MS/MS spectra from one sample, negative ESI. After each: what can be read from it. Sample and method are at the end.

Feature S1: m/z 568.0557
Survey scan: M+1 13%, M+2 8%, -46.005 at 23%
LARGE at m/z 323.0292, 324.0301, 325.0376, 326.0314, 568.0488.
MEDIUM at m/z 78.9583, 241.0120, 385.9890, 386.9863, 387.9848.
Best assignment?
Formula candidates: C15H23NO20P- (97% of fragment height). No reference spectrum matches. Eluted at 451 s.

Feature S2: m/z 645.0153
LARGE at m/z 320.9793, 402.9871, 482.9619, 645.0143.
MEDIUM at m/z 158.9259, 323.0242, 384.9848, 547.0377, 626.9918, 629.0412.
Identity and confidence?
C15H24N2O20P3-; most likely C15H25N2O20P3 as [M-H]-. No structure assigned. Eluted at 451 s.
Peak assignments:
  482.9619 C9H14N2O15P3-
  547.0377 C15H21N2O16P2- (loss of H3PO4)
  645.0143 C15H24N2O20P3- precursor
Ranked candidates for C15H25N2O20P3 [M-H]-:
  O=c1ccn(C2OC(COP(=O)(O)OP(=O)(O)OP(=O)(O)OC3OC(CO)C(O)C(O)C3O)C(O)C2O)c(=O)[nH]1: 38%
  O=c1ccn(C2OC(CO)C(OC3OC(CO)C(OP(=O)(O)O)C(OP(=O)(O)O)C3O)C2OP(=O)(O)O)c(=O)[nH]1: 10%
  O=c1ccn(C2OC(COP(=O)(O)OP(=O)(O)OC3(COP(=O)(O)O)OCC(O)C(O)C3O)C(O)C2O)c(=O)[nH]1 (in silico): 3%
  something else: 49%

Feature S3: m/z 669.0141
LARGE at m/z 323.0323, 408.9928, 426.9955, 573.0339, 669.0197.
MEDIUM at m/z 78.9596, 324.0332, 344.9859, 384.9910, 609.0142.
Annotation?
Formula candidates: C25H18O20P- (100% of fragment height); C18H22O25P- (100% of fragment height). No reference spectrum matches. Eluted at 453 s.

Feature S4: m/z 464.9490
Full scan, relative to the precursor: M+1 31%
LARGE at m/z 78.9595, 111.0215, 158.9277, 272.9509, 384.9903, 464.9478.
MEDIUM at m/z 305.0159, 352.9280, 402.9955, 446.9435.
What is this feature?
Reads as inorganic or metal-containing ion. Eluted at 454 s.

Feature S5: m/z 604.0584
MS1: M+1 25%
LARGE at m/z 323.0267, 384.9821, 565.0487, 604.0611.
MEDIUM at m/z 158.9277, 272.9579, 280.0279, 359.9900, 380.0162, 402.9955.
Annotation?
C17H24N3O17P2-; most likely C17H25N3O17P2 as [M-H]-. No structure assigned. A better scan would help confirm this. Eluted at 454 s.
Peak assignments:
  565.0487 C15H23N2O17P2- (loss of C2HN)
  604.0611 C17H24N3O17P2- precursor
Ranked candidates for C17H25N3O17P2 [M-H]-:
  CC(=O)NC1C(OP(=O)(O)OP(=O)(O)OCC2OC(n3ccc(=O)[nH]c3=O)C(O)C2O)OC(C=O)C(O)C1O: 31%
  something else: 69%

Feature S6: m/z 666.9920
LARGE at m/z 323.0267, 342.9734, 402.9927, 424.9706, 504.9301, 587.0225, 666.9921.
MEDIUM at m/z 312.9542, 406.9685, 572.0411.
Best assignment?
Tentative composition C15H23N2NaO20P3-. Another ion of the same compound would help confirm this. Eluted at 455 s.

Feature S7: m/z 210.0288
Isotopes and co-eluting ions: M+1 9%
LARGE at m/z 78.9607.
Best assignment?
Tentative composition C4H9N3O5P-. Another ion of the same compound would help confirm this. Much of the strong signal is not assigned to this ion. Eluted at 456 s.

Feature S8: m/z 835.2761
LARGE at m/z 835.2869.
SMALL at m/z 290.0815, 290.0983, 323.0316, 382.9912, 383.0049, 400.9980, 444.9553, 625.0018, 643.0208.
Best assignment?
C31H51N2O24-; most likely C31H52N2O24 as [M-H]-. No structure assigned. A better scan would help confirm this. Eluted at 456 s.
Peak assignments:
  290.0815 C18H12NO3-
  290.0983 C22H12N-
  835.2869 C31H51N2O24- precursor
Ranked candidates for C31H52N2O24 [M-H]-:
  beta-GalpNAc-(1->4)-[alpha-Neup5Ac-(2->3)]-Galp-(1->4)-Glcp, CC(=O)NC1C(OC2C(CO)OC(OC3C(CO)OC(O)C(O)C3O)C(O)C2OC2(C(=O)O)CC(O)C(NC(C)=O)C(C(O)C(O)CO)O2)OC(CO)C(O)C1O: 4%
  alpha-Neup5Ac-(2->3)-Galp-(1->4)-GlcpNAc-(1->2)-Manp, CC(=O)NC1C(OC2C(O)OC(CO)C(O)C2O)OC(CO)C(OC2OC(CO)C(O)C(OC3(C(=O)O)CC(O)C(NC(C)=O)C(C(O)C(O)CO)O3)C2O)C1O: 3%
  CC(=O)NC1C(O)CC(OC2C(OC3C(O)C(CO)OC(OC4C(O)C(O)OC(CO)C4O)C3NC(C)=O)OC(CO)C(O)C2O)(C(=O)O)OC1C(O)C(O)CO: 3%
  CC(=O)NC1C(OC2CC(OC3C(OC4C(CO)OC(O)C(O)C4O)OC(CO)C(O)C3O)(C(=O)O)OC(C(O)C(O)CO)C2NC(C)=O)OC(CO)C(O)C1O: 3%
  something else: 87%

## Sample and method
Source: Homo sapiens
Mass spectrometer: ABI Sciex 6600 TripleTOF
Strain: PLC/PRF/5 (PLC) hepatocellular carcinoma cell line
Genotype: circLARP2 knockout
Material: Cultured cells
Run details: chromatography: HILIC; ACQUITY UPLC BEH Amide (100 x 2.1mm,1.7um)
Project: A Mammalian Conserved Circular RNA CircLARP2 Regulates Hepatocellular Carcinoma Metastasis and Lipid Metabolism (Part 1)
